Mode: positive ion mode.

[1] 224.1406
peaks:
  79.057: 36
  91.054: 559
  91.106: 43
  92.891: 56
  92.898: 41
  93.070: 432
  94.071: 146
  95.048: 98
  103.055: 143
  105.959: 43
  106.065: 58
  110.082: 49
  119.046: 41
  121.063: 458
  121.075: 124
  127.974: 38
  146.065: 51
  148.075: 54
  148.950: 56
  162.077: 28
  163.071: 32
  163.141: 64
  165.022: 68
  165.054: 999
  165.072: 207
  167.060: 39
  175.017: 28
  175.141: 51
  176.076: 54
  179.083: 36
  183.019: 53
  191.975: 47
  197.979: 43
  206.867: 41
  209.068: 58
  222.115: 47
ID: Ranked ion formulas (unconfirmed): C11H18N3O2+, score 0.29. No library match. tR 7.8 min.

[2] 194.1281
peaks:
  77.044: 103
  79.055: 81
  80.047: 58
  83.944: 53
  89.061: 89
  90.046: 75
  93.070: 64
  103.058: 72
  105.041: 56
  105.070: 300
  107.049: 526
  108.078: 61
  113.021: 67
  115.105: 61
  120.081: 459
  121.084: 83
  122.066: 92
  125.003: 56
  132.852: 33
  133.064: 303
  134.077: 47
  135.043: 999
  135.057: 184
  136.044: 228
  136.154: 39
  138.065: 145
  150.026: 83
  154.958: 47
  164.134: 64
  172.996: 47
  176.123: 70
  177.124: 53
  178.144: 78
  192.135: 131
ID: Losses from the precursor: C4H8 to 138.065. Ion formula probably C10H16N3O+. This spectrum alone may not be enough to confirm it. (p = 0.58). tR 7.8 min.
Structure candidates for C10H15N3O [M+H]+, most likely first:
Guanoxyfen, N=C(N)NCCCOc1ccccc1 0.24
N-[2-(1H-imidazol-5-yl)ethyl]-3-methylbut-2-enamide, CC(C)=CC(=O)NCCc1cnc[nH]1 0.06
none of these 0.70

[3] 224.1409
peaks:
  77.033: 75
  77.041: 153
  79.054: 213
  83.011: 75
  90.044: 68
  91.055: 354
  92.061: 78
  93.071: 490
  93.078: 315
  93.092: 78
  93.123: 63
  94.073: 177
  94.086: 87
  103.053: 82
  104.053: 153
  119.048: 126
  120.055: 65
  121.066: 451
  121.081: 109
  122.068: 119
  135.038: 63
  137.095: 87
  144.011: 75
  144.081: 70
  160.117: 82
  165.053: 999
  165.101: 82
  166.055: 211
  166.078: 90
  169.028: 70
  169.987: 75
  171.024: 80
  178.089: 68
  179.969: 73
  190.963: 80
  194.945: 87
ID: Low-mass fragments fit 93.071 C7H9+. Ranked ion formulas (unconfirmed): C11H18N3O2+, score 0.15. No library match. tR 7.8 min.
